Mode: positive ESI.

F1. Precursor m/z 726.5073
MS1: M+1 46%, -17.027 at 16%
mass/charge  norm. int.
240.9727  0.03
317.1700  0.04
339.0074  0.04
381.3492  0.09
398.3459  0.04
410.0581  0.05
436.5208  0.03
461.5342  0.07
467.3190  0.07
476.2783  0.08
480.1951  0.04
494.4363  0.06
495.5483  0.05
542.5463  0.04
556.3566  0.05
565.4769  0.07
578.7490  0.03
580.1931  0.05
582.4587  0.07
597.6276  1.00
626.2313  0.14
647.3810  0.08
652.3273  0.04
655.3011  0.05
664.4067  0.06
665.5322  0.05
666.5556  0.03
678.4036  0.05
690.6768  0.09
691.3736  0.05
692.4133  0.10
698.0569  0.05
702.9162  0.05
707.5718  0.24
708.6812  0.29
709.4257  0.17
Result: Fragment formulas: 494.4363 C34H56NO+, 476.2783 C23H43NO7P+. Best ion formula, uncertain: C40H73NO8P+. Some main peaks are unassigned, so the spectrum may be mixed. It comes off at 98.0 min. CE 35.

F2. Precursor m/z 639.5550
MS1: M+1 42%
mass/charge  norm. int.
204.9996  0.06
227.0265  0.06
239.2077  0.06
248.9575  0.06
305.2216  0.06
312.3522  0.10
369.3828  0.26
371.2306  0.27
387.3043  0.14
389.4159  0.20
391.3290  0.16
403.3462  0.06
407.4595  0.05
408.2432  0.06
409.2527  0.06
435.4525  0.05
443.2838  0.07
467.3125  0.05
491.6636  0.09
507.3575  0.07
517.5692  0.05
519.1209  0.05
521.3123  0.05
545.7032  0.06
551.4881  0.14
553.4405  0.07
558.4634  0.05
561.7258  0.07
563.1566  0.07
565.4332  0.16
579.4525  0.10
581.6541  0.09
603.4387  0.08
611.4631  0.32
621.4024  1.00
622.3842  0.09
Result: Best ion formula, uncertain: C39H75O6+. This scan alone may not settle the call. Some main peaks are unassigned, so the spectrum may be mixed. It comes off at 98.0 min. CE 35.

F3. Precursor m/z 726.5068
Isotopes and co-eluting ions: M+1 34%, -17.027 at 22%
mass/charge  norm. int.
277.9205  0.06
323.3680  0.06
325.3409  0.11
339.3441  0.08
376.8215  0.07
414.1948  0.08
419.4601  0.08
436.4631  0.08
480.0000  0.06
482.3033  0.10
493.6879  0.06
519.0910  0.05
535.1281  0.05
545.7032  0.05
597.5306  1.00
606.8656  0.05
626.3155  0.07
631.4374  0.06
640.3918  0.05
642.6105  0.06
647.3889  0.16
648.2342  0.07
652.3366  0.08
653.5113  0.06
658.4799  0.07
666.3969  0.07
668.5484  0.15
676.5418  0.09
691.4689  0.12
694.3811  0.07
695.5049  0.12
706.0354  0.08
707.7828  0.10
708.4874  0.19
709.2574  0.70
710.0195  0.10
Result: Neutral losses: H2O + NH3 to 691.4689. Main product ions: 691.4689 C40H68O7P+, 482.3033 C26H45NO5P+. Best ion formula, uncertain: C40H73NO8P+. It comes off at 98.0 min. CE 35.

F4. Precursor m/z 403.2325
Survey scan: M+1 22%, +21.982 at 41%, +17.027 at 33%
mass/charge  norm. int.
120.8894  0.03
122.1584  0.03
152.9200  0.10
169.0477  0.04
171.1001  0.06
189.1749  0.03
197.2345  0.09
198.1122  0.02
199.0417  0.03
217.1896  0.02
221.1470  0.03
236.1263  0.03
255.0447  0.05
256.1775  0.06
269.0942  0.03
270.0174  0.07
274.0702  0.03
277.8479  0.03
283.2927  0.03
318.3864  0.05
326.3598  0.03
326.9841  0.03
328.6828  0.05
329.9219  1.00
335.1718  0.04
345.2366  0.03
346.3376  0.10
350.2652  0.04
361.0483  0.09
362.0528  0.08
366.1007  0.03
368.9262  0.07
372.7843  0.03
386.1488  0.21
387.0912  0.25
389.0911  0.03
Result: Best ion formula, uncertain: C20H35O8+. Some main peaks are unassigned, so the spectrum may be mixed. It comes off at 98.1 min. CE 35.

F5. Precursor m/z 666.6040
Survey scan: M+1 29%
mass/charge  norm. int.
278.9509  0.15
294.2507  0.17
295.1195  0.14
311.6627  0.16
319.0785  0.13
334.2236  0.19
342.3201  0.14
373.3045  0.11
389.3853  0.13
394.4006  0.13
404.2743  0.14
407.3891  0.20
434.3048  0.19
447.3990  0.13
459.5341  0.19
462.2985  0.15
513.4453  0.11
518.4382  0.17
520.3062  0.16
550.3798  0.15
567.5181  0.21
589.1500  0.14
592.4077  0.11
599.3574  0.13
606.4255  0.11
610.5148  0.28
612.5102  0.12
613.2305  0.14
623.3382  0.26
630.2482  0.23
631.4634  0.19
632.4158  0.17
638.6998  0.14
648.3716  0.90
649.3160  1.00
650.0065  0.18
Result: Best ion formula, uncertain: C41H80NO5+. This scan alone may not settle the call. Some main peaks are unassigned, so the spectrum may be mixed. It comes off at 98.2 min. CE 35.

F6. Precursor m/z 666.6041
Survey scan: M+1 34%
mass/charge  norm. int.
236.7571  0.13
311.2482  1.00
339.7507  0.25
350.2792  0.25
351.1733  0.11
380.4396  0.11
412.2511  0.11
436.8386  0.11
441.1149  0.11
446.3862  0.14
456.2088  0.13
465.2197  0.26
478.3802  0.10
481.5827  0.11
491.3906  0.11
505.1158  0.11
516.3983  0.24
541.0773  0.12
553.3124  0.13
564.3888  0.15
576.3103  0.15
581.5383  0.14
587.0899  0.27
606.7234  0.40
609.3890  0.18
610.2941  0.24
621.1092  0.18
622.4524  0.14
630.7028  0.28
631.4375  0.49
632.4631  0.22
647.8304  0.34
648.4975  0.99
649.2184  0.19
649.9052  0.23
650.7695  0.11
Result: Best ion formula, uncertain: C41H80NO5+. This scan alone may not settle the call. Some main peaks are unassigned, so the spectrum may be mixed. It comes off at 98.3 min. CE 35.

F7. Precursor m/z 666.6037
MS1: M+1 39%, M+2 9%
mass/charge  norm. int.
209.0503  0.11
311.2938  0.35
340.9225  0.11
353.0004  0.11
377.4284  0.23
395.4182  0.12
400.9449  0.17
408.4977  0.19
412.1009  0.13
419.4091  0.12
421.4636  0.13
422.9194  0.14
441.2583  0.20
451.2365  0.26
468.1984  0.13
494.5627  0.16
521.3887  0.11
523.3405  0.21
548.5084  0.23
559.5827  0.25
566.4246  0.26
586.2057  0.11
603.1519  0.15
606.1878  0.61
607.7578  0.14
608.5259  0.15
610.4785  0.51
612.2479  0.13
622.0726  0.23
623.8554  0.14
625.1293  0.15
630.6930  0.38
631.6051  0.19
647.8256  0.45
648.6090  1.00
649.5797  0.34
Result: Neutral losses: NH3 to 649.5797. Peaks explained: 559.5827 C39H75O+, 311.2938 C20H39O2+. Best ion formula, uncertain: C41H80NO5+. Some main peaks are unassigned, so the spectrum may be mixed. It comes off at 98.3 min. CE 35.

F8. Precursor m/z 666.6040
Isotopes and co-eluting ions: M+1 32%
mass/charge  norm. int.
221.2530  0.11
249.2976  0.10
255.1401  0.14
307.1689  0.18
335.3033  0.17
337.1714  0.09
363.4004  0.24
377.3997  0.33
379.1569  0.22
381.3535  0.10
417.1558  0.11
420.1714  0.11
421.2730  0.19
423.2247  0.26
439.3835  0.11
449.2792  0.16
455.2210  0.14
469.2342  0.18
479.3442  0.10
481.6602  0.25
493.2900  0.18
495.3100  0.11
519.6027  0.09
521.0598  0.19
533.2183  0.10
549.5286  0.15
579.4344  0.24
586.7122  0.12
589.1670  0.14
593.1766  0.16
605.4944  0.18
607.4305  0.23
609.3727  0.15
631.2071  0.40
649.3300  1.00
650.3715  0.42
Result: Best ion formula, uncertain: C41H80NO5+. This scan alone may not settle the call. Some main peaks are unassigned, so the spectrum may be mixed. It comes off at 98.3 min. CE 35.

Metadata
Acquired on: LTQ-FT (Thermo Fisher Scientific)
Sample metadata: blank injection
Project: LC-MS analysis of parsley
